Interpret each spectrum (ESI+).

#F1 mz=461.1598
- (291.1020,100%) [C19H15O3+]
- (137.0598,71%) [C8H9O2+]
- (161.0607,31%)
- (263.1074,29%) [C18H15O2+]
- (292.1086,29%) [C19H16O3+•]
- (259.0751,28%) [C18H11O2+]
- (260.0840,28%) [C18H12O2+•]
- (276.0786,25%) [C18H12O3+•]
- (231.0836,24%)
- (323.1298,21%)
- (199.0768,17%)
- (138.0627,10%)
- (248.0828,10%)
- (232.0889,9%)
- (277.0854,9%) [C18H13O3+]
- (121.0285,8%) [C7H5O2+]
- (203.0865,6%)
- (261.0839,6%)
Annotation?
C27H25O7+; most likely C27H24O7 as [M+H]+. No structure assigned. RT = 5.4 min

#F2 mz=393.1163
- (393.1166,100%) [C17H22NaO9+ (precursor)]
- (231.0627,66%) [C11H12NaO4+]
- (185.0395,7%)
- (232.0653,7%)
- (249.0731,5%) [C11H14NaO5+]
- (149.1002,3%)
- (230.0513,3%)
- (177.0563,3%)
Identity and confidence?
C17H22NaO9+; most likely C17H22O9 as [M+Na]+. No structure assigned. A better scan would help confirm this. RT = 3.6 min

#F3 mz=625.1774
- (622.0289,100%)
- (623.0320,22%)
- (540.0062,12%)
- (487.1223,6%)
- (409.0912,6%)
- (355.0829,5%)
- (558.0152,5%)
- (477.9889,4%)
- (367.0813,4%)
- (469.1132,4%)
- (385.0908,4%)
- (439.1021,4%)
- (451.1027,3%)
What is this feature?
Composition C28H33O16+; not identified further. Much of the strong signal is not assigned to this ion. RT = 3.5 min

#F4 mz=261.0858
- (170.0591,100%) [C11H8NO+ (loss of C2H5NO3)]
- (142.0664,28%)
- (188.0714,21%) [C11H10NO2+ (loss of C2H3NO2)]
- (171.0650,6%)
- (118.0636,6%)
- (145.0748,5%)
- (115.0528,4%)
What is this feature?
[M+H]+ of C13H12N2O4; best candidate, uncertain: O=C(O)C1Cc2c([nH]c3ccccc23)C(C(=O)O)N1. RT = 1.3 min.
Possible structures for C13H12N2O4 [M+H]+ (probability): O=C(O)C1Cc2c([nH]c3ccccc23)C(C(=O)O)N1 (0.51); none of these (0.49)

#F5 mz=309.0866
- (263.0808,100%) [C16H11N2O2+ (loss of CH2O2)]
- (206.0834,20%) [C14H10N2+•]
- (264.0836,13%)
- (207.0910,9%) [C14H11N2+]
- (281.0922,9%) [C16H13N2O3+ (loss of CO)]
- (235.0863,7%) [C15H11N2O+ (loss of C2H2O3)]
- (234.0784,6%)
- (205.0750,5%) [C14H9N2+]
- (309.0866,5%) [C17H13N2O4+ (precursor)]
- (180.0818,3%)
- (217.0735,3%)
Best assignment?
[M+H]+ of C17H12N2O4, probably Flazin, O=C(O)c1cc2c([nH]c3ccccc32)c(-c2ccc(CO)o2)n1. Likely class: Harmala alkaloids. RT = 4.6 min.
Possible structures for C17H12N2O4 [M+H]+ (probability): Flazin, O=C(O)c1cc2c([nH]c3ccccc32)c(-c2ccc(CO)o2)n1 (0.81); none of these (0.19)

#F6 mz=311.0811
- (156.0766,100%) [C6H10N3O2+]
- (156.0116,39%) [C6H6NO2S+]
- (108.0445,32%) [C6H6NO+]
- (311.0806,20%) [C12H15N4O4S+ (precursor)]
- (92.0495,16%) [C6H6N+]
- (245.1030,12%) [C12H13N4O2+ (loss of H2O2S)]
- (154.0609,11%) [C6H8N3O2+]
- (155.0682,7%)
- (218.0230,7%) [C6H8N3O4S+ (loss of C6H7N)]
- (173.0581,7%)
- (157.0791,7%)
- (230.0798,4%)
- (127.0494,4%)
- (141.0522,3%)
- (110.0603,3%)
- (157.0148,3%)
What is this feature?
[M+H]+ of C12H14N4O4S, probably Sulfadimethoxine, COc1cc(NS(=O)(=O)c2ccc(N)cc2)nc(OC)n1. Likely class: Benzene and substituted derivatives. RT = 4.3 min.
Possible structures for C12H14N4O4S [M+H]+ (probability): Sulfadimethoxine, COc1cc(NS(=O)(=O)c2ccc(N)cc2)nc(OC)n1 (0.79); sulphamoprine, COc1cc(OC)nc(NS(=O)(=O)c2ccc(N)cc2)n1 (0.09); Sulfadoxine, COc1ncnc(NS(=O)(=O)c2ccc(N)cc2)c1OC (0.05); none of these (0.07)

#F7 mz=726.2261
- (163.0393,100%) [C9H7O3+]
- (377.0856,62%) [C18H17O9+]
- (355.1035,23%) [C16H19O9+]
- (164.0414,13%)
- (356.1061,4%)
- (371.1673,3%)
What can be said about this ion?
[2M+NH4]+ of C16H18O9; best candidate, uncertain: Chlorogenic Acid, O=C(C=Cc1ccc(O)c(O)c1)OC1CC(O)(C(=O)O)CC(O)C1O. Likely class: Organooxygen compounds. Another ion of the same compound would help confirm this. RT = 2.2 min

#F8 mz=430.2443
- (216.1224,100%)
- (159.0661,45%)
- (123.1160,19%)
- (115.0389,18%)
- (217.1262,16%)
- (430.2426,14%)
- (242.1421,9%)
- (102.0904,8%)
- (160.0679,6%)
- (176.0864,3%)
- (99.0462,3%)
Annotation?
Fragments with one fitting formula: 123.1160 C9H15+, 115.0389 C5H7O3+. No confident formula. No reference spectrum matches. RT = 3.9 min

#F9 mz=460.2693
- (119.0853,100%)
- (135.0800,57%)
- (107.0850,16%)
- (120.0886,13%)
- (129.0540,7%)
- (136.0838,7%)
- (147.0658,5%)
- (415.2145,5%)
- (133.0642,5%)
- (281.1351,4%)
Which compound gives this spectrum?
Fragments with one fitting formula: 119.0853 C9H11+, 107.0850 C8H11+. No confident formula. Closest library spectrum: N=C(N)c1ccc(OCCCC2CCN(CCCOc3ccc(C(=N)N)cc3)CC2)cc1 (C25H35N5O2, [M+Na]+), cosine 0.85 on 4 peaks; too weak to name it. RT = 6.3 min

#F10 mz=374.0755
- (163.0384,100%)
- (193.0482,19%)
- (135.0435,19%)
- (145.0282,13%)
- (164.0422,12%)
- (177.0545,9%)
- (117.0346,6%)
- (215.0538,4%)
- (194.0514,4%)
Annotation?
No confident formula. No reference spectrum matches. RT = 1.9 min

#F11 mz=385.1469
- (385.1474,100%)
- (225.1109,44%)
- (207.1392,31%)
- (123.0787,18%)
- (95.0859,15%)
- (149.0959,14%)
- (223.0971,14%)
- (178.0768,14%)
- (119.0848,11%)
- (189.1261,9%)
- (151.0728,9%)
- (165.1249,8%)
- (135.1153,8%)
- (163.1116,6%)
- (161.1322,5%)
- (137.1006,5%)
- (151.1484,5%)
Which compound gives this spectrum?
Fragments with one fitting formula: 163.1116 C11H15O+, 161.1322 C12H17+, 151.1484 C11H19+, 149.0959 C10H13O+, 119.0848 C9H11+, 95.0859 C7H11+. No confident formula. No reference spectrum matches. RT = 3.2 min

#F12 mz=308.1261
- (147.0438,100%) [C9H7O2+]
- (308.1258,29%) [C17H19NNaO3+ (precursor)]
- (119.0489,17%) [C8H7O+]
- (131.0495,14%) [C9H7O+]
- (225.0905,14%) [C15H13O2+ (loss of C2H6NNaO)]
- (148.0475,11%)
- (195.0440,9%) [C13H7O2+]
- (107.0503,6%)
- (91.0550,3%)
- (167.0478,3%)
Best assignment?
[M+Na]+ of C17H19NO3, probably Piperine, O=C(C=CC=Cc1ccc2c(c1)OCO2)N1CCCCC1. Likely class: Benzodioxoles. Another ion of the same compound would help confirm this. RT = 6.0 min

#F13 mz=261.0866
- (170.0599,100%) [C11H8NO+ (loss of C2H5NO3)]
- (188.0706,33%) [C11H10NO2+ (loss of C2H3NO2)]
- (142.0645,27%) [C10H8N+]
- (171.0649,7%)
- (145.0746,5%)
- (160.0761,4%) [C10H10NO+]
- (115.0543,3%)
- (118.0654,3%)
Which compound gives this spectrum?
[M+H]+ of C13H12N2O4; best candidate, uncertain: O=C(O)C1Cc2c([nH]c3ccccc23)C(C(=O)O)N1. RT = 1.5 min.
Possible structures for C13H12N2O4 [M+H]+ (probability): O=C(O)C1Cc2c([nH]c3ccccc23)C(C(=O)O)N1 (0.51); none of these (0.49)

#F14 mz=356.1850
- (356.1858,100%) [C21H26NO4+ (precursor)]
- (195.0655,98%) [C10H11O4+]
- (177.0541,74%) [C10H9O3+]
- (285.1116,29%) [C17H17O4+ (loss of C4H9N)]
- (280.1073,25%)
- (149.0601,23%) [C9H9O2+]
- (296.1035,22%) [C18H16O4+•]
- (196.0686,19%)
- (193.0506,15%)
- (167.0703,14%) [C9H11O3+]
- (257.1199,12%) [C19H15N+•]
- (226.0986,11%) [C15H14O2+•]
- (178.0596,11%)
- (279.1007,10%) [C18H15O3+ (loss of C3H11NO)]
- (284.1014,9%)
- (145.0295,9%)
- (162.0647,9%)
- (311.1268,9%) [C19H19O4+ (loss of C2H7N)]
What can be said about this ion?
Ion formula probably C21H26NO4+. RT = 3.3 min

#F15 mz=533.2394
- (177.0547,100%) [C10H9O3+]
- (163.0385,29%) [C9H7O3+]
- (145.0275,17%) [C9H5O2+]
- (178.0597,13%)
- (323.0923,12%)
- (162.0664,11%) [C10H10O2+•]
- (321.0956,5%) [C16H17O7+]
- (161.0600,5%) [C10H9O2+]
- (164.0419,4%)
- (341.1050,3%)
- (137.0593,3%)
What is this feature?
Ion formula probably C28H37O10+. RT = 4.3 min

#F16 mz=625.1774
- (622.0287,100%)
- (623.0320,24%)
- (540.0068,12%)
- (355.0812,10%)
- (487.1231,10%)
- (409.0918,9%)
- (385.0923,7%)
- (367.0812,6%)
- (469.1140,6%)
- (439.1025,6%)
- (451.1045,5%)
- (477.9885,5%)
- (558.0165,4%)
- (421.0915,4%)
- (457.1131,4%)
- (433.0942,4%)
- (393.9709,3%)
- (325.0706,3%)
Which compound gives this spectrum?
Composition C28H33O16+; not identified further. Much of the strong signal is not assigned to this ion. RT = 3.5 min

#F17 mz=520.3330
- (219.1016,100%) [C13H15O3+]
- (517.2233,11%)
- (189.0888,11%)
- (120.0825,10%)
- (518.2266,10%)
- (163.0398,9%) [C9H7O3+]
- (220.0988,9%)
- (216.1212,8%)
- (201.0967,6%)
- (131.0488,6%) [C9H7O+]
- (293.1711,5%)
What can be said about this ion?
[M+NH4]+ of C22H46O12, probably undecaethylene glycol, OCCOCCOCCOCCOCCOCCOCCOCCOCCOCCOCCO. Likely class: Organooxygen compounds. A better scan would help confirm this. RT = 3.8 min.
Possible structures for C22H46O12 [M+NH4]+ (probability): undecaethylene glycol, OCCOCCOCCOCCOCCOCCOCCOCCOCCOCCOCCO (0.90); none of these (0.10)

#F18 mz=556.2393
- (161.0589,100%) [C10H9O2+]
- (131.0488,95%) [C9H7O+]
- (137.0594,82%) [C8H9O2+]
- (179.0701,60%) [C10H11O3+]
- (151.0752,52%) [C9H11O2+]
- (119.0491,38%) [C8H7O+]
- (163.0759,37%) [C10H11O2+]
- (147.0441,35%) [C9H7O2+]
- (309.1132,27%)
- (175.0745,25%) [C11H11O2+]
- (133.0654,25%) [C9H9O+]
- (399.1429,21%)
- (205.0857,20%) [C12H13O3+]
- (311.1274,17%)
- (187.0715,17%)
- (162.0667,15%) [C10H10O2+•]
- (193.0840,14%)
- (341.1383,13%)
What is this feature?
Tentatively COc1cc(C(OC2OC(CO)C(O)C(O)C2O)C(CO)Oc2ccc(C=CCO)cc2OC)ccc1O or a related isomer (C26H34O12, [M+NH4]+). RT = 3.3 min.
Possible structures for C26H34O12 [M+NH4]+ (probability): Citrusin A, COc1cc(C=CCO)ccc1OC(CO)C(O)c1ccc(OC2OC(CO)C(O)C(O)C2O)c(OC)c1 (0.30); COc1ccc(C(OC2OC(CO)C(O)C(O)C2O)C(CO)Oc2ccc(C=CCO)cc2OC)cc1O (0.13); COc1cc(C(OC2OC(CO)C(O)C(O)C2O)C(CO)Oc2ccc(C=CCO)cc2OC)ccc1O (0.11); COc1cc(C(O)C(CO)Oc2ccc(C=CCOC3OC(CO)C(O)C(O)C3O)cc2OC)ccc1O (0.07); COc1cc(C(O)C(COC2OC(CO)C(O)C(O)C2O)Oc2ccc(C=CCO)cc2OC)ccc1O (0.07); none of these (0.32)

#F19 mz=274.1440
- (201.0551,100%) [C12H9O3+ (loss of C4H11N)]
- (135.0431,55%) [C8H7O2+]
- (143.0484,26%) [C10H7O+]
- (171.0430,22%) [C11H7O2+]
- (272.1305,19%)
- (115.0529,18%)
- (195.1376,13%)
- (159.0448,8%) [C10H7O2+]
- (136.0482,7%)
- (173.0602,7%) [C11H9O2+]
- (202.0595,7%)
- (151.1467,6%)
- (144.0530,5%)
- (137.0846,4%)
- (274.1419,4%) [C16H20NO3+ (precursor)]
- (116.0572,4%)
- (139.0772,4%)
- (167.1431,3%)
Which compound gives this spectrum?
Composition C16H20NO3+; not identified further. Likely class: Benzodioxoles. A better scan would help confirm this. RT = 5.5 min

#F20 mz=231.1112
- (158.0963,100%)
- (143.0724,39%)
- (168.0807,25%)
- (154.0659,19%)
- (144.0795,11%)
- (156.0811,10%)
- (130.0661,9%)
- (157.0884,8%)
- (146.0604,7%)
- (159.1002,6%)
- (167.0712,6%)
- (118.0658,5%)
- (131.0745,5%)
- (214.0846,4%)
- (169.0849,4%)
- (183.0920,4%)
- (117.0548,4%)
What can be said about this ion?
Fragments with one fitting formula: 158.0963 C11H12N+, 156.0811 C11H10N+. No confident formula. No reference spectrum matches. RT = 1.7 min

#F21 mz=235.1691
- (137.0959,100%) [C9H13O+ (loss of C6H10O)]
- (151.1132,38%)
- (147.0433,35%)
- (125.0951,23%) [C8H13O+]
- (109.1010,19%) [C8H13+]
- (219.0312,15%)
- (138.0984,12%)
- (183.0399,10%)
- (171.0420,7%)
- (119.0835,7%)
- (119.0495,6%) [C8H7O+]
- (201.0210,5%)
- (107.0856,5%) [C8H11+]
- (123.1135,4%)
What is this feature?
C15H23O2+; most likely C15H22O2 as [M+H]+. No structure assigned. A better scan would help confirm this. RT = 6.0 min.
Possible structures for C15H22O2 [M+H]+ (probability): CC(C)=CC(=O)CC(C)C1CCC(C)=CC1=O (0.26); none of these (0.74)

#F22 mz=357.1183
- (195.0648,100%) [C10H11O4+]
- (177.0551,67%) [C10H9O3+]
- (193.0488,52%) [C10H9O4+]
- (147.0444,37%) [C9H7O2+]
- (149.0589,17%) [C9H9O2+]
- (167.0702,16%) [C9H11O3+]
- (196.0676,13%)
- (178.0591,7%)
- (194.0530,5%)
- (125.0618,3%)
Best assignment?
Tentatively Gentiopicroside, C=CC1C2=CCOC(=O)C2=COC1OC1OC(CO)C(O)C(O)C1O or a related isomer (C16H20O9, [M+H]+). Likely class: Organooxygen compounds. RT = 3.2 min.
Possible structures for C16H20O9 [M+H]+ (probability): Gentiopicroside, C=CC1C2=CCOC(=O)C2=COC1OC1OC(CO)C(O)C(O)C1O (0.46); none of these (0.54)

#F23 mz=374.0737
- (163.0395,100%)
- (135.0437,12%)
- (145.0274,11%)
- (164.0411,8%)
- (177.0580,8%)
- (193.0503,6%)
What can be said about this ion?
No confident formula. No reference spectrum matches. RT = 1.8 min

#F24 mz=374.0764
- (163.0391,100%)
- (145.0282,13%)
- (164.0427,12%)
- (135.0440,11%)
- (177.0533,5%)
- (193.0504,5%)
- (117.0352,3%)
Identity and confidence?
No confident formula. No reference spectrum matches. RT = 1.8 min

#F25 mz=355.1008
- (163.0389,100%) [C9H7O3+ caffeoyl acylium]
- (145.0283,19%) [C9H5O2+]
- (135.0439,13%) [C8H7O2+]
- (164.0438,10%)
- (178.0742,6%)
- (224.0787,4%)
Annotation?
[M+H]+ of C16H18O9, probably Chlorogenic Acid, O=C(C=Cc1ccc(O)c(O)c1)OC1CC(O)(C(=O)O)CC(O)C1O. Likely class: Cinnamic acids and derivatives. RT = 0.9 min.
Possible structures for C16H18O9 [M+H]+ (probability): Chlorogenic Acid, O=C(C=Cc1ccc(O)c(O)c1)OC1CC(O)(C(=O)O)CC(O)C1O (0.87); Cryptochlorogenic acid, O=C(C=Cc1ccc(O)c(O)c1)OC1C(O)CC(O)(C(=O)O)CC1O (0.04); none of these (0.09)

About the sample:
Source given for the study: food metagenome
Instrument: maXis
Material: food and beverage
Method: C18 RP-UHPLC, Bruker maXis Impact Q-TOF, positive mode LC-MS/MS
Extract: ethanol
Dataset: Global Foodomics dataset 3500
Accession: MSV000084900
